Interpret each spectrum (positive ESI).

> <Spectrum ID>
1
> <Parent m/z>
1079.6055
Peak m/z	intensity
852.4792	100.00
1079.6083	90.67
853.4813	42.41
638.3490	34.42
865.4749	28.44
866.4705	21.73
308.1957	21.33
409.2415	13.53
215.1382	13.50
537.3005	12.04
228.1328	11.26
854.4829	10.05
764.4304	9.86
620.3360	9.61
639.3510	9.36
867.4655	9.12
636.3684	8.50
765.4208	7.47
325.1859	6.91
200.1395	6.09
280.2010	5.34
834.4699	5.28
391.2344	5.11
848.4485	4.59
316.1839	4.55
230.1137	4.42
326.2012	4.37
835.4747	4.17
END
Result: Tentatively CCC(C)C(NC(=O)C(N)CC(N)=O)C(=O)N1CCCC1C(=O)N1CCCC1C(=O)NC(CC(C)C)C(=O)NC(C(=O)NC(CCC(N)=O)C(=O)NC(C(=O)N1CCCC1C(=O)NC(C(=O)O)C(C)C)C(C)O)C(C)O or a related isomer (C49H82N12O15, [M+H]+). (p = 0.51). It comes off at 3.6 min.
Assigned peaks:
  1079.6083: precursor
  200.1395: C9H18N3O2+
Candidates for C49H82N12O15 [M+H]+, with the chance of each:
  34% CCC(C)C(NC(=O)C(N)CC(N)=O)C(=O)N1CCCC1C(=O)N1CCCC1C(=O)NC(CC(C)C)C(=O)NC(C(=O)NC(CCC(N)=O)C(=O)NC(C(=O)N1CCCC1C(=O)NC(C(=O)O)C(C)C)C(C)O)C(C)O
  3% CC(C)CC(NC(=O)C1CCCN1C(=O)C1CCCN1C(=O)C(CC(C)C)NC(=O)C(N)CC(N)=O)C(=O)NC(C(=O)NC(CCC(N)=O)C(=O)NC(C(=O)N1CCCC1C(=O)NC(C(=O)O)C(C)C)C(C)O)C(C)O (in silico)
  63% not listed

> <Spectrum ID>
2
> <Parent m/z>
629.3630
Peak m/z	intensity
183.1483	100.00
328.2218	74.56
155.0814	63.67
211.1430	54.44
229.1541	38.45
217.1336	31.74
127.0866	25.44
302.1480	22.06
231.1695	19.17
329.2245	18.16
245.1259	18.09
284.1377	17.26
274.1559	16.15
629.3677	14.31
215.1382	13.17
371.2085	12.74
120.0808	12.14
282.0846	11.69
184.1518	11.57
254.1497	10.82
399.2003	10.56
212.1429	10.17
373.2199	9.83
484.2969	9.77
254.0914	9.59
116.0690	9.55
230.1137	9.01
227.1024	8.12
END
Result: Tentatively CCC(C)C(NC(=O)C1CCCN1C(=O)C(Cc1ccccc1)NC(=O)C1CCCN1C(=O)CN)C(=O)NC(C(=O)O)C(C)C or a related isomer (C32H48N6O7, [M+H]+). (p = 0.52). It comes off at 3.9 min.
Assigned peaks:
  629.3677: precursor
  274.1559: C15H20N3O2+
  254.1497: C12H20N3O3+
  231.1695: C11H23N2O3+
  230.1137: C9H16N3O4+
  229.1541: C11H21N2O3+
  217.1336: C13H17N2O+
  215.1382: C10H19N2O3+
  212.1429: C15H18N+
  211.1430: C11H19N2O2+
  183.1483: C10H19N2O+
  155.0814: C7H11N2O2+
  127.0866: C6H11N2O+
  120.0808: C8H10N+
Candidates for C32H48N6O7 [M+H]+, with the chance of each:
  42% CCC(C)C(NC(=O)C1CCCN1C(=O)C(Cc1ccccc1)NC(=O)C1CCCN1C(=O)CN)C(=O)NC(C(=O)O)C(C)C
  7% CC(C)CC(NC(=O)C1CCCN1C(=O)C(Cc1ccccc1)NC(=O)C1CCCN1C(=O)CN)C(=O)NC(C(=O)O)C(C)C (in silico)
  51% not listed

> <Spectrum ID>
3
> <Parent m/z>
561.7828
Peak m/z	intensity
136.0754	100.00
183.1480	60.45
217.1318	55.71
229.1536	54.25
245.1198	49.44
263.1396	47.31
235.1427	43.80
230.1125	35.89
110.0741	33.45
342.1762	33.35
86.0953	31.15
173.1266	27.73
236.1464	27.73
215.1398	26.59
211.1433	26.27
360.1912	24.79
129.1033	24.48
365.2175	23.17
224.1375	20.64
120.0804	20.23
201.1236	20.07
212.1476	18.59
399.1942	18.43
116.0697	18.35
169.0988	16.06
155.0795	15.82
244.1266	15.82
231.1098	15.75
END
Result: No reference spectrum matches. No formula scored well. Small ions: 116.0697 C5H10NO2+, 86.0953 C5H12N+. Often a marker: 86.0953 (leucine or isoleucine immonium); isomers are possible. It comes off at 4.0 min.

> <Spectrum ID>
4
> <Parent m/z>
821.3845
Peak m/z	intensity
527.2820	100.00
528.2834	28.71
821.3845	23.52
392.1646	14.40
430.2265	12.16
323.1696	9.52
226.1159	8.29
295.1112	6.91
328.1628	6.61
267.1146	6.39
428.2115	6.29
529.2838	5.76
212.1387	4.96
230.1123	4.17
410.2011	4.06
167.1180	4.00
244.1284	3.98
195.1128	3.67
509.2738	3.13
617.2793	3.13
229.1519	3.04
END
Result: C37H57N8O11S+; most likely C37H56N8O11S as [M+H]+. No structure assigned. (p = 0.77). It comes off at 3.4 min.
Assigned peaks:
  821.3845: precursor
  226.1159: C5H16N5O5+
  212.1387: C10H18N3O2+
Candidates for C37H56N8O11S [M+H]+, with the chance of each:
  14% CC(C)C(NC(=O)C(CO)NC(=O)C(CCC(N)=O)NC(=O)C1CCCN1C(=O)C1CCCN1C(=O)C(Cc1ccccc1)NC(=O)C(N)CCS(C)=O)C(=O)O (in silico)
  86% not listed

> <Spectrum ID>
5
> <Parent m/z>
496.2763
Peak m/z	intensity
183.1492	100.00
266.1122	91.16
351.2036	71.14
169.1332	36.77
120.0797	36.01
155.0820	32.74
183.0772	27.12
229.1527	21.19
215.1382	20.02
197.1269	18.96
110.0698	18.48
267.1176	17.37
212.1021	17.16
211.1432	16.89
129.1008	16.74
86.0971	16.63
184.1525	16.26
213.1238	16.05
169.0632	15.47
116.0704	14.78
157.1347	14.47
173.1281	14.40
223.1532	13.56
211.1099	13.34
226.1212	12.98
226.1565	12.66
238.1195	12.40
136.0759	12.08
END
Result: C23H38N5O7+; most likely C23H37N5O7 as [M+H]+. No structure assigned. (p = 0.75). It comes off at 3.3 min.
Assigned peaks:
  238.1195: C11H16N3O3+
  229.1527: C11H21N2O3+
  226.1565: C11H20N3O2+
  215.1382: C10H19N2O3+
  213.1238: C10H17N2O3+
  212.1021: C9H14N3O3+
  211.1432: C11H19N2O2+
  183.1492: C10H19N2O+
  183.0772: C8H11N2O3+
  173.1281: C8H17N2O2+
  169.1332: C9H17N2O+
  157.1347: C8H17N2O+
  155.0820: C7H11N2O2+
  136.0759: C8H10NO+
  120.0797: C8H10N+
  116.0704: C5H10NO2+
  110.0698: C5H8N3+
  86.0971: C5H12N+
Candidates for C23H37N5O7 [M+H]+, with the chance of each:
  9% CCC(C)C(NC(=O)C1CCCN1C(=O)CNC(=O)C1CCC(=O)N1)C(=O)NC(C(=O)O)C(C)C (in silico)
  3% CC(C)CC(NC(=O)C1CCCN1C(=O)CNC(=O)C1CCC(=O)N1)C(=O)NC(C(=O)O)C(C)C (in silico)
  88% not listed

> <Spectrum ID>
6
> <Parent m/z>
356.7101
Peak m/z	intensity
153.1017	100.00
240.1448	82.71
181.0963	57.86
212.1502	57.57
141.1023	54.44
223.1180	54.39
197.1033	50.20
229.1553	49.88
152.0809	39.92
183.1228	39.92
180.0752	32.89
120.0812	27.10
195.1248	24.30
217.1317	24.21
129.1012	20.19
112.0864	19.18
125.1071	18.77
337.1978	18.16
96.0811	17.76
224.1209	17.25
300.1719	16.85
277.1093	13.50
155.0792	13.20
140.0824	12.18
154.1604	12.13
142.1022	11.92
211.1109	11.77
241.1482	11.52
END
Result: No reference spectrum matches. No formula scored well. Small ions: 154.1604 C10H20N+. It comes off at 3.7 min.

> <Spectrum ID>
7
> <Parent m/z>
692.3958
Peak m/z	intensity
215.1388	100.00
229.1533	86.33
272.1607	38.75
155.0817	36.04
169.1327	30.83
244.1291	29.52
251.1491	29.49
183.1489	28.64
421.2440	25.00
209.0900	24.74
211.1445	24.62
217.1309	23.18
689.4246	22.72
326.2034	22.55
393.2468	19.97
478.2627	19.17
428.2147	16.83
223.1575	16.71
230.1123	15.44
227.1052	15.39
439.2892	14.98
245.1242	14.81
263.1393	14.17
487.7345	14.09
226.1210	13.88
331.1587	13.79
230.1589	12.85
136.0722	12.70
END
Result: Ion formula probably C33H54N7O9+. This scan alone may not settle the call. (p = 0.71). It comes off at 3.8 min.
Assigned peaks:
  326.2034: C11H28N5O6+
  263.1393: C14H19N2O3+
  245.1242: C9H17N4O4+
  229.1533: C11H21N2O3+
  217.1309: C8H17N4O3+
  215.1388: C10H19N2O3+
  211.1445: C11H19N2O2+
  183.1489: C10H19N2O+
  169.1327: C9H17N2O+
  155.0817: C7H11N2O2+
  136.0722: C3H10N3O3+

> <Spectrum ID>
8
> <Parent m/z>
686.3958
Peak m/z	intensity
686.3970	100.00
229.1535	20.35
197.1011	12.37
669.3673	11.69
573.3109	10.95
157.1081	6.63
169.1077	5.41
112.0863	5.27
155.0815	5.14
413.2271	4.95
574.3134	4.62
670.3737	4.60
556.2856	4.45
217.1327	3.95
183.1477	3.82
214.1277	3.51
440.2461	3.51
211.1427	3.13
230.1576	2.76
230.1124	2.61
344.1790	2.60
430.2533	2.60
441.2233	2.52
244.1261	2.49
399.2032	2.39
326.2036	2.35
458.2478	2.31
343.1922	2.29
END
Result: Tentatively CCC(C)C(NC(=O)C1CCCN1C(=O)C(Cc1ccccc1)NC(=O)C1CCCN1C(=O)CNC(=O)C(N)CCCNC(=N)N)C(=O)O or a related isomer (C33H51N9O7, [M+H]+). Class: Polypeptides. (p = 0.61). It comes off at 3.6 min.
Assigned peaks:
  686.3970: precursor
  669.3673: C33H49N8O7+
  573.3109: C27H41N8O6+
  217.1327: C13H17N2O+
  169.1077: C7H13N4O+
  157.1081: C6H13N4O+
  155.0815: C7H11N2O2+
  112.0863: C5H10N3+
Candidates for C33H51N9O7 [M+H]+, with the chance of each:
  61% CCC(C)C(NC(=O)C1CCCN1C(=O)C(Cc1ccccc1)NC(=O)C1CCCN1C(=O)CNC(=O)C(N)CCCNC(=N)N)C(=O)O
  3% CC(C)CC(NC(=O)C1CCCN1C(=O)C(Cc1ccccc1)NC(=O)C1CCCN1C(=O)CNC(=O)C(N)CCCNC(=N)N)C(=O)O (in silico)
  36% not listed

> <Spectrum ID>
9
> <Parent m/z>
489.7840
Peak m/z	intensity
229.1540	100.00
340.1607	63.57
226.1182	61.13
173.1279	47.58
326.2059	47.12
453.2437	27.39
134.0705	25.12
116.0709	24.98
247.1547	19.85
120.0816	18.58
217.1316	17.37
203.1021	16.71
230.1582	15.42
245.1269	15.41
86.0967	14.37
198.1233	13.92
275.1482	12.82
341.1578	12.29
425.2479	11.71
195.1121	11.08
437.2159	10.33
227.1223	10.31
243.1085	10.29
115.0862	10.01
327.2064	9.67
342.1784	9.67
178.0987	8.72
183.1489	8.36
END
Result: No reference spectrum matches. No formula scored well. Small ions: 116.0709 C5H10NO2+, 115.0862 C5H11N2O+, 86.0967 C5H12N+. It comes off at 3.8 min.

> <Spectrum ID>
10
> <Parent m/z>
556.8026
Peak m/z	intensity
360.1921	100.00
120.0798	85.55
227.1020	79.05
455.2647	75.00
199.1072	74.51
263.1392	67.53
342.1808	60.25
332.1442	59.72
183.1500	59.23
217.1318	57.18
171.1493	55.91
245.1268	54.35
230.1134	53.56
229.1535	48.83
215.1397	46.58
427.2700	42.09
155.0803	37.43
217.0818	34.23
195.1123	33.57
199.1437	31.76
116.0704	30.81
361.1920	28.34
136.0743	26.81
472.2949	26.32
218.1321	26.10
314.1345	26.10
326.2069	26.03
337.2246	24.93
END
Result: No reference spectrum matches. No formula scored well. Small ions: 116.0704 C5H10NO2+. It comes off at 3.8 min.

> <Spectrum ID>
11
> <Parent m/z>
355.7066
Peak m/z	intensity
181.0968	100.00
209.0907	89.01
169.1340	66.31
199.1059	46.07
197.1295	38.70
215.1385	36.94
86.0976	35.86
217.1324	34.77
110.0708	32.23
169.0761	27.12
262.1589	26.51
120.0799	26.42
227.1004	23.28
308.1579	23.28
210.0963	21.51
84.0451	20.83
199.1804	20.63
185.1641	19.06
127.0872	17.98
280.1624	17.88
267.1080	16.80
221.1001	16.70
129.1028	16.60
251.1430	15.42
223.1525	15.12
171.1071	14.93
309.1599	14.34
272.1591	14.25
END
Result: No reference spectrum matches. No formula scored well. Small ions: 86.0976 C5H12N+, 84.0451 C4H6NO+. Often a marker: 86.0976 (leucine or isoleucine immonium), 84.0451 (glutamate or glutamine fragment); isomers are possible. It comes off at 3.4 min.

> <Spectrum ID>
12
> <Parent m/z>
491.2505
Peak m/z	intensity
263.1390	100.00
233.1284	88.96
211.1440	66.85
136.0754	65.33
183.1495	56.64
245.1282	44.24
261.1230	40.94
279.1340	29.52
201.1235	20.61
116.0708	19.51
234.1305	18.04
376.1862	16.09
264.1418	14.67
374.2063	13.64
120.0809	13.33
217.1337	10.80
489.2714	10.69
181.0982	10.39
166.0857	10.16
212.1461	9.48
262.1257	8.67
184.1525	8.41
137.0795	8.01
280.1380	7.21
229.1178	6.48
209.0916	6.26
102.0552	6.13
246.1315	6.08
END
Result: Ion formula probably C24H35N4O7+. This scan alone may not settle the call. (p = 0.56). It comes off at 3.2 min.
Assigned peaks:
  376.1862: C19H26N3O5+
  374.2063: C20H28N3O4+
  279.1340: C14H19N2O4+
  263.1390: C14H19N2O3+
  261.1230: C14H17N2O3+
  245.1282: C14H17N2O2+
  233.1284: C13H17N2O2+
  229.1178: C10H17N2O4+
  217.1337: C13H17N2O+
  211.1440: C11H19N2O2+
  209.0916: C10H13N2O3+
  201.1235: C9H17N2O3+
  183.1495: C10H19N2O+
  181.0982: C9H13N2O2+
  166.0857: C9H12NO2+
  136.0754: C8H10NO+
  120.0809: C8H10N+
  116.0708: C5H10NO2+
  102.0552: C4H8NO2+
Candidates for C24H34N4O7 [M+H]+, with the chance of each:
  6% CC(C)C(NC(=O)C(N)CCC(=O)O)C(=O)N1CCCC1C(=O)NC(Cc1ccccc1)C(=O)O (in silico)
  5% CCC(C)C(NC(=O)C(N)CC(=O)O)C(=O)N1CCCC1C(=O)NC(Cc1ccccc1)C(=O)O
  89% not listed

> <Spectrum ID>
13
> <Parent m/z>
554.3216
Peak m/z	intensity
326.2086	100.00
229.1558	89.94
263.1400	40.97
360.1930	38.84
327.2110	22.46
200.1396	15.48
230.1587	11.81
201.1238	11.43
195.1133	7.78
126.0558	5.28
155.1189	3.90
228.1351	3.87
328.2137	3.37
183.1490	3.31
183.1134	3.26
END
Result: Ion formula probably C26H44N5O8+. (p = 0.54). It comes off at 3.5 min.
Assigned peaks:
  263.1400: C14H19N2O3+
  229.1558: C11H21N2O3+
  201.1238: C9H17N2O3+
  200.1396: C9H18N3O2+
  195.1133: C10H15N2O2+
  126.0558: C6H8NO2+

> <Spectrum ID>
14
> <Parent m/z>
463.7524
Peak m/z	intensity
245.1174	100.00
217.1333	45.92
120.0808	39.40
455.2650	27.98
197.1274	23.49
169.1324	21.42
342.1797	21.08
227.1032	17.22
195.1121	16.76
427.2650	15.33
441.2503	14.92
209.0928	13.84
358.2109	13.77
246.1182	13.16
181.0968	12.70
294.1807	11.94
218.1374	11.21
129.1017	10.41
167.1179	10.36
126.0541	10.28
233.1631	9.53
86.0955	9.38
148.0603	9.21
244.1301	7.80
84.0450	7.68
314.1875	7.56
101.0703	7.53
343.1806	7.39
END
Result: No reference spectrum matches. No formula scored well. Small ions: 101.0703 C4H9N2O+, 86.0955 C5H12N+, 84.0450 C4H6NO+. It comes off at 3.7 min.

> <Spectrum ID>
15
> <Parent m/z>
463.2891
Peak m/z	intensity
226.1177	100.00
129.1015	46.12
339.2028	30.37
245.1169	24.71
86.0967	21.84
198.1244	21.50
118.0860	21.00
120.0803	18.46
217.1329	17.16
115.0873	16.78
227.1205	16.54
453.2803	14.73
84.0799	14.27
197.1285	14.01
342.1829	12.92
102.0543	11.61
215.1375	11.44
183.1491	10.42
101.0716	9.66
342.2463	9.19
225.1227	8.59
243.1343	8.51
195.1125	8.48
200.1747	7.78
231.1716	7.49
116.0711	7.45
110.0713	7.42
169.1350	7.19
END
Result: Ion formula probably C22H40N4NaO5+. This ion alone may not settle the call. (p = 0.56). It comes off at 3.6 min.
Assigned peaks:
  200.1747: C10H22N3O+
  169.1350: C9H17N2O+
  129.1015: C6H13N2O+
  118.0860: C5H12NO2+
  116.0711: C5H10NO2+
  115.0873: C5H11N2O+
  110.0713: C5H8N3+
  102.0543: C4H8NO2+
  101.0716: C4H9N2O+
  86.0967: C5H12N+
  84.0799: C5H10N+

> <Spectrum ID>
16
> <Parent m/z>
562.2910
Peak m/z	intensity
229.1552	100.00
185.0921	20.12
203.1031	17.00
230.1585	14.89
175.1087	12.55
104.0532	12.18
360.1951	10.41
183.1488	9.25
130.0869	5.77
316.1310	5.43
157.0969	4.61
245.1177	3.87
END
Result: C24H44N5O8S+; most likely C24H43N5O8S as [M+H]+. No structure assigned. (p = 0.90). It comes off at 3.2 min.
Assigned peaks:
  229.1552: C11H21N2O3+
  203.1031: C8H15N2O4+
  185.0921: C8H13N2O3+
  183.1488: C10H19N2O+
  175.1087: C7H15N2O3+
  157.0969: C7H13N2O2+
  130.0869: C6H12NO2+
  104.0532: C4H10NS+

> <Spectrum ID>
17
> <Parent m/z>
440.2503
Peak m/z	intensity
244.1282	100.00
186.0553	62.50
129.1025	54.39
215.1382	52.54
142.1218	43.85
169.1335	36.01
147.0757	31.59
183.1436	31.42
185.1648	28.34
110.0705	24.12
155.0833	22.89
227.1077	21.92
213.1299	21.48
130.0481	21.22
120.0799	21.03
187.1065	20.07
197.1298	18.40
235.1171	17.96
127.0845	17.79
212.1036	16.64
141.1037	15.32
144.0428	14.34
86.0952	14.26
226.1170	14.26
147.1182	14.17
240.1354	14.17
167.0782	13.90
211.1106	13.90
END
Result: Ion formula probably C20H34N5O6+. This scan alone may not settle the call. (p = 0.74). It comes off at 3.1 min.
Assigned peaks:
  240.1354: C11H18N3O3+
  227.1077: C15H15O2+
  215.1382: C10H19N2O3+
  213.1299: C15H17O+
  212.1036: C9H14N3O3+
  211.1106: C15H15O+
  197.1298: C10H17N2O2+
  186.0553: C11H8NO2+
  185.1648: C10H21N2O+
  169.1335: C9H17N2O+
  155.0833: C7H11N2O2+
  147.1182: C11H15+
  147.0757: C5H11N2O3+
  142.1218: C8H16NO+
  141.1037: C7H13N2O+
  129.1025: C6H13N2O+
  120.0799: C8H10N+
  110.0705: C5H8N3+
  86.0952: C5H12N+

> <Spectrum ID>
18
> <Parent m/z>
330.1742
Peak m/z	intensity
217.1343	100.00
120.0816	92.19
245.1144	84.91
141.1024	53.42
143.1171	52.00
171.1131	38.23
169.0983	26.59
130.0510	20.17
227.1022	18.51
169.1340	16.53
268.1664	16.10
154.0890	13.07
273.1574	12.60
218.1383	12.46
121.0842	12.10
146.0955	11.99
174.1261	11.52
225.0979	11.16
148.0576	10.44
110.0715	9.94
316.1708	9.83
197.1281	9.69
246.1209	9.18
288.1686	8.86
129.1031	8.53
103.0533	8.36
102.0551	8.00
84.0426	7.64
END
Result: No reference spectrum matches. No formula scored well. Small ions: 102.0551 C4H8NO2+. It comes off at 3.3 min.

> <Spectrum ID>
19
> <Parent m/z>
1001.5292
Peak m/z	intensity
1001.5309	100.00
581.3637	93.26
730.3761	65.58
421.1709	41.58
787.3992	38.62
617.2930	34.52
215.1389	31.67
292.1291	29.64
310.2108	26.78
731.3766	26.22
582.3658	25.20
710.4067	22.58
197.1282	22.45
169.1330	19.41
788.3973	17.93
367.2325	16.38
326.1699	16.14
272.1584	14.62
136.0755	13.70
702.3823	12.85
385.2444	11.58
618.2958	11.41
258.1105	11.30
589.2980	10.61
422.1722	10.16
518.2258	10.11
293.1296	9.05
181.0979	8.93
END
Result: C47H73N10O14+; most likely C47H72N10O14 as [M+H]+. No structure assigned. Class: Carboxylic acids and derivatives. (p = 0.85). It comes off at 3.6 min.
Assigned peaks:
  1001.5309: precursor
  181.0979: C9H13N2O2+
  169.1330: C9H17N2O+
  136.0755: C8H10NO+
Candidates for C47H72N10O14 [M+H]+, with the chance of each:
  43% CC(C)CC(NC(=O)C(NC(=O)C1CCCN1C(=O)C(CCC(=O)O)NC(=O)C(CCC(N)=O)NC(=O)C(N)Cc1ccc(O)cc1)C(C)C)C(=O)NCC(=O)N1CCCC1C(=O)NC(C(=O)O)C(C)C
  57% not listed

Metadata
Source given for the study: environmental samples
MS platform: maXis
Preparation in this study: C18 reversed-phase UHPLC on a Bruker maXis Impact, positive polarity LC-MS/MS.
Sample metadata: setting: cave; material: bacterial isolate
Data set: Cave Bacteria Metabolic Profiling
